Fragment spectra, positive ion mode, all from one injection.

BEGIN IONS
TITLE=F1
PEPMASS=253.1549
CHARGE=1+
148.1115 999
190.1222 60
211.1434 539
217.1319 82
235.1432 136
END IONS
Best ion formula, uncertain: C13H21N2O3+. Likely class: Carboxylic acids and derivatives. It comes off at 6.7 min.
Peak formulas, by exact mass: 235.1432 C13H19N2O2+ | 211.1434 C11H19N2O2+ | 190.1222 C12H16NO+ | 148.1115 C10H14N+

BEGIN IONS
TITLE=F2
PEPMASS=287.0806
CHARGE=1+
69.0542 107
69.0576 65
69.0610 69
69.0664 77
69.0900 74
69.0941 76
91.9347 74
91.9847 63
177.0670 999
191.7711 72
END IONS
Likely formula C9H20O6P2 ([M+H]+, ion C9H21O6P2+). This scan alone may not settle the call. It comes off at 9.6 min.
Candidates for C9H20O6P2 [M+H]+, with the chance of each: 0.24 CCC1(COP(C)(=O)OC)COP(C)(=O)OC1 | 0.76 not listed
Peak formulas, by exact mass: 177.0670 C7H14O3P+

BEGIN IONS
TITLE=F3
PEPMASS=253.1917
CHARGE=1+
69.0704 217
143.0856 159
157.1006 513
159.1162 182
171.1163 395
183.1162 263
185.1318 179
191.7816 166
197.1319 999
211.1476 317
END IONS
No confident formula. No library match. It comes off at 7.5 min.

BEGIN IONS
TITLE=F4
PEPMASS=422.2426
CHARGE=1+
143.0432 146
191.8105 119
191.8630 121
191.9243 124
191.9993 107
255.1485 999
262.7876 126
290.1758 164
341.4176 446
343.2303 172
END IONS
Best ion formula, uncertain: C25H32N3O3+. This scan alone may not settle the call. Much of the strong signal is not assigned to this ion. It comes off at 7.4 min.

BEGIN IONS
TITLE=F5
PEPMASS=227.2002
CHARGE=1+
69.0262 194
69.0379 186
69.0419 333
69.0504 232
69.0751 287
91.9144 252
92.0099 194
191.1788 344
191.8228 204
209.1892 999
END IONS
Ion formula C14H27O2+; adduct and structure open. Much of the strong signal is not assigned to this ion. It comes off at 9.0 min.

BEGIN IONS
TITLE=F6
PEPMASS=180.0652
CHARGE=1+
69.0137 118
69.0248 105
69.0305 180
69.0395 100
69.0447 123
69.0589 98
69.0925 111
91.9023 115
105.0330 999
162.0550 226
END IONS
[M+H]+ of C9H9NO3; a weak lead is Hippuric acid, O=C(O)CNC(=O)c1ccccc1 or something close to it. It comes off at 7.9 min.
Candidates for C9H9NO3 [M+H]+, with the chance of each: 0.13 Hippuric acid, O=C(O)CNC(=O)c1ccccc1 | 0.87 not listed
Peak formulas, by exact mass: 162.0550 C9H8NO2+ | 105.0330 C7H5O+

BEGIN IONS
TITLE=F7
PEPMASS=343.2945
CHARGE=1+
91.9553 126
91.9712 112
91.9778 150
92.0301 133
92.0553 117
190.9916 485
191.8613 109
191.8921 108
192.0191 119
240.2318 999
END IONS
Best ion formula, uncertain: C19H39N2O3+. Much of the strong signal is not assigned to this ion. It comes off at 9.2 min.

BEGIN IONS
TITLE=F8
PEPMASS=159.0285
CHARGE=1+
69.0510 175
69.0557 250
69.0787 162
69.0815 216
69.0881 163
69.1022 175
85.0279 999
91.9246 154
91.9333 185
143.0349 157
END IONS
Best ion formula, uncertain: C6H7O5+. Much of the strong signal is not assigned to this ion. It comes off at 8.3 min.

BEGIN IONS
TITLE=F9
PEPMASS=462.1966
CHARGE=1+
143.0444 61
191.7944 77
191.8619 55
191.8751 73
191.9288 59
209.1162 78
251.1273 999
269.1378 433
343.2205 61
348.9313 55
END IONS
Likely formula C20H28O11 ([M+NH4]+, ion C20H32NO11+). It comes off at 8.6 min.
Peak formulas, by exact mass: 269.1378 C14H21O5+ | 251.1273 C14H19O4+ | 209.1162 C12H17O3+

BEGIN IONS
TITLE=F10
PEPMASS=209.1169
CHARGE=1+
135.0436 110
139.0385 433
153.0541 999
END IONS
Ion formula C12H17O3+; adduct and structure open. This scan alone may not settle the call. It comes off at 9.6 min.
Candidates for C12H16O3 [M+H]+, with the chance of each: 0.19 Primin, CCCCCC1=CC(=O)C=C(OC)C1=O | 0.81 not listed
Peak formulas, by exact mass: 153.0541 C8H9O3+ | 139.0385 C7H7O3+ | 135.0436 C8H7O2+

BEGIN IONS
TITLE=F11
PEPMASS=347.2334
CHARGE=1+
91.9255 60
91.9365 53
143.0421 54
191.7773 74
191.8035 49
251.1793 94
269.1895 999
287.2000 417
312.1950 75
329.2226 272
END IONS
Best ion formula, uncertain: C20H31N2O3+. It comes off at 7.7 min.
Peak formulas, by exact mass: 329.2226 C20H29N2O2+ | 312.1950 C20H26NO2+ | 287.2000 C19H27O2+ | 269.1895 C19H25O+ | 251.1793 C19H23+

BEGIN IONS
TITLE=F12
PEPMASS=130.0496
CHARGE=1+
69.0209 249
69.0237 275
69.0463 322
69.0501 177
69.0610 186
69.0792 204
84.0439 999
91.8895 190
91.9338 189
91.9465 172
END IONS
Ion formula C5H8NO3+; adduct and structure open. Much of the strong signal is not assigned to this ion. It comes off at 7.0 min.

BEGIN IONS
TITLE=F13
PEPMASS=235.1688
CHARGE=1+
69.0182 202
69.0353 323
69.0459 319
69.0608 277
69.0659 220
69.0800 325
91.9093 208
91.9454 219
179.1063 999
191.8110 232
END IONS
Ion formula C15H23O2+; adduct and structure open. Much of the strong signal is not assigned to this ion. It comes off at 10.8 min.

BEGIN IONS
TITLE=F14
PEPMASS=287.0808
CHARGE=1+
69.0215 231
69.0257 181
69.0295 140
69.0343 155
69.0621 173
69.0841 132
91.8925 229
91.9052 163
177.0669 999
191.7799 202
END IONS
Best ion formula, uncertain: C9H21O6P2+. This scan alone may not settle the call. Much of the strong signal is not assigned to this ion. It comes off at 10.4 min.

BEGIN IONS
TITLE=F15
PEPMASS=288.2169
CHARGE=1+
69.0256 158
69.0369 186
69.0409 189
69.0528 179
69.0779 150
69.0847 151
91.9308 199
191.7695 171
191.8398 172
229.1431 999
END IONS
Ion formula C15H30NO4+; adduct and structure open. Much of the strong signal is not assigned to this ion. It comes off at 6.9 min.

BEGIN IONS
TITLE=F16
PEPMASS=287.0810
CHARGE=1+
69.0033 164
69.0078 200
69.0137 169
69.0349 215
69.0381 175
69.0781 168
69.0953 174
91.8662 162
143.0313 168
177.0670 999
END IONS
Best ion formula, uncertain: C9H21O6P2+. This scan alone may not settle the call. Much of the strong signal is not assigned to this ion. It comes off at 11.4 min.

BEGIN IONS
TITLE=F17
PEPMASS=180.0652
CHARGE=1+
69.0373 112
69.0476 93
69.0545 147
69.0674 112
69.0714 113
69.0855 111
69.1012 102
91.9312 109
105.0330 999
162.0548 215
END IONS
[M+H]+ of C9H9NO3; a weak lead is Hippuric acid, O=C(O)CNC(=O)c1ccccc1 or something close to it. It comes off at 8.9 min.
Peak formulas, by exact mass: 162.0548 C9H8NO2+ | 105.0330 C7H5O+

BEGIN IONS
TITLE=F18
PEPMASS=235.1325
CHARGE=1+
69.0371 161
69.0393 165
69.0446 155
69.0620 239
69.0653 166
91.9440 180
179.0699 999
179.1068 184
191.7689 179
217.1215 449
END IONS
Likely formula C14H18O3 ([M+H]+, ion C14H19O3+). Much of the strong signal is not assigned to this ion. It comes off at 9.9 min.

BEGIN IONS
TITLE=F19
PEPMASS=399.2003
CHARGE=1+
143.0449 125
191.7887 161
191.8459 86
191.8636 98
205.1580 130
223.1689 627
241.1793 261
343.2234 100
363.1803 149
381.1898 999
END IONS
Best ion formula, uncertain: C20H31O8+. It comes off at 7.2 min.
Peak formulas, by exact mass: 381.1898 C20H29O7+ | 363.1803 C20H27O6+ | 241.1793 C14H25O3+ | 223.1689 C14H23O2+ | 205.1580 C14H21O+

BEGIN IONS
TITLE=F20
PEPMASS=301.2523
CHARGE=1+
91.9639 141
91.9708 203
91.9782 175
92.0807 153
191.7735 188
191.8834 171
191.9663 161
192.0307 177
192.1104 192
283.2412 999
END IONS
Best ion formula, uncertain: C21H33O+. Much of the strong signal is not assigned to this ion. It comes off at 9.3 min.

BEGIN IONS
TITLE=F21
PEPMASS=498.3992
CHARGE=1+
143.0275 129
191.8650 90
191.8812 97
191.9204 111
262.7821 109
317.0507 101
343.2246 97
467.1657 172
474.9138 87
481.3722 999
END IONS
Precursor loses NH3 to 481.3722. No confident formula. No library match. It comes off at 11.2 min.

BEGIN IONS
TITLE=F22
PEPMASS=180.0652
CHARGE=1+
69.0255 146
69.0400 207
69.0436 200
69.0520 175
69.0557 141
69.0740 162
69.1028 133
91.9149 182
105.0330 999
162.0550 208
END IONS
[M+H]+ of C9H9NO3; a weak lead is Hippuric acid, O=C(O)CNC(=O)c1ccccc1 or something close to it. Much of the strong signal is not assigned to this ion. It comes off at 9.7 min.

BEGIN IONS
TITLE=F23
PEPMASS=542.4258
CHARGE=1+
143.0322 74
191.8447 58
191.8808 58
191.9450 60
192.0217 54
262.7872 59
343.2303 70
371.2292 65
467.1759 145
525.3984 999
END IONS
Precursor loses NH3 to 525.3984. No confident formula. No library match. It comes off at 11.2 min.

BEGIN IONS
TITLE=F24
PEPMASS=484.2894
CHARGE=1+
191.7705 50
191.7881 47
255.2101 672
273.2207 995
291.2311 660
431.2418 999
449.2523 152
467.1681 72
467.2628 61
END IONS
[M+NH4]+ of C25H38O8; a weak lead is Androsterone glucuronide, CC12CCC3C(CCC4CC(OC5OC(C(=O)O)C(O)C(O)C5O)CCC43C)C1CCC2=O or something close to it. It comes off at 8.7 min.
Candidates for C25H38O8 [M+NH4]+, with the chance of each: 0.55 Androsterone glucuronide, CC12CCC3C(CCC4CC(OC5OC(C(=O)O)C(O)C(O)C5O)CCC43C)C1CCC2=O | 0.13 5alpha-dihydrotestosterone 17-O-(beta-glucuronate), CC12CCC(=O)CC1CCC1C2CCC2(C)C(OC3OC(C(=O)O)C(O)C(O)C3O)CCC12 | 0.07 CC12CCC3C(CCC4CC(OC(=O)C5OC(O)C(O)C(O)C5O)CCC43C)C1CCC2=O | 0.25 not listed
Peak formulas, by exact mass: 467.2628 C25H39O8+ | 449.2523 C25H37O7+ | 431.2418 C25H35O6+ | 291.2311 C19H31O2+ | 273.2207 C19H29O+ | 255.2101 C19H27+

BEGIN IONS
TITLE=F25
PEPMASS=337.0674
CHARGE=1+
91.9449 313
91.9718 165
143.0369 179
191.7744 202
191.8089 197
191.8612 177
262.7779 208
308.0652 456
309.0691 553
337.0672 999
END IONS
Best ion formula, uncertain: C23H13OS+. This scan alone may not settle the call. Much of the strong signal is not assigned to this ion. It comes off at 11.6 min.

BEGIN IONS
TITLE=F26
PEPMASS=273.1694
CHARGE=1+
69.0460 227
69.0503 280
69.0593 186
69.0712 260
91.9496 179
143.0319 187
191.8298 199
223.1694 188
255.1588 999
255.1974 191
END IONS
Best ion formula, uncertain: C14H25O5+. Much of the strong signal is not assigned to this ion. It comes off at 8.2 min.

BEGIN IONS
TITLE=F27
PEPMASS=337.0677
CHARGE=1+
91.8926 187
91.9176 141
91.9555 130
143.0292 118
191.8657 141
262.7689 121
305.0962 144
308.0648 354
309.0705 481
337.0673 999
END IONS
Best ion formula, uncertain: C17H14NaO6+. This scan alone may not settle the call. It comes off at 10.8 min.

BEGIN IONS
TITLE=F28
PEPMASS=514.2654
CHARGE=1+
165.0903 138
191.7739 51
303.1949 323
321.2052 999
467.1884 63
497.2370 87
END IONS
Best ion formula, uncertain: C25H40NO10+. This scan alone may not settle the call. It comes off at 8.4 min.
Peak formulas, by exact mass: 497.2370 C25H37O10+ | 321.2052 C19H29O4+ | 303.1949 C19H27O3+ | 165.0903 C10H13O2+

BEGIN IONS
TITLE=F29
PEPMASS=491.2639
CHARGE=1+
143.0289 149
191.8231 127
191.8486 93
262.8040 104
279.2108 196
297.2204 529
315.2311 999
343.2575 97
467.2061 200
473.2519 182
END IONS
Likely formula C27H38O8 ([M+H]+, ion C27H39O8+). It comes off at 6.5 min.
Peak formulas, by exact mass: 473.2519 C27H37O7+ | 315.2311 C21H31O2+ | 297.2204 C21H29O+ | 279.2108 C21H27+

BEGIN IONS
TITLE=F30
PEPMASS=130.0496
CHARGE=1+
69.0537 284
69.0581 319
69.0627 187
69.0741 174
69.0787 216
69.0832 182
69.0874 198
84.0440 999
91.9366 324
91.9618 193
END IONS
Likely formula C5H7NO3 ([M+H]+, ion C5H8NO3+). Much of the strong signal is not assigned to this ion. It comes off at 8.9 min.

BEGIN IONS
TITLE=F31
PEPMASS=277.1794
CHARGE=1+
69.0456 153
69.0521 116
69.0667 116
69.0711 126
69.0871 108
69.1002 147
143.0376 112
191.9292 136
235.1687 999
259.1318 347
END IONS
Best ion formula, uncertain: C17H25O3+. Much of the strong signal is not assigned to this ion. It comes off at 9.6 min.

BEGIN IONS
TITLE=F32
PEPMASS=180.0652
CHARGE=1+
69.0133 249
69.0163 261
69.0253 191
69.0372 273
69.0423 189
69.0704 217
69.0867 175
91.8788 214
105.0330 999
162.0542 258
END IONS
Likely formula C9H9NO3 ([M+H]+, ion C9H10NO3+). Much of the strong signal is not assigned to this ion. It comes off at 7.1 min.

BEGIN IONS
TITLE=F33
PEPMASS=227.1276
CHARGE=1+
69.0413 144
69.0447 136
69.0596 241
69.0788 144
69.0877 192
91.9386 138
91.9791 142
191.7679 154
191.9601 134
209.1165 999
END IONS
Ion formula C12H19O4+; adduct and structure open. Much of the strong signal is not assigned to this ion. It comes off at 6.8 min.

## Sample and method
Sample origin: Homo sapiens
MS platform: LTQ Orbitrap
Sample: method: positive ionization, DDA, LTQ Orbitrap; material: urine; treatment: blueberry (Vaccinium corymbosum) supplement; time: 48 h
Data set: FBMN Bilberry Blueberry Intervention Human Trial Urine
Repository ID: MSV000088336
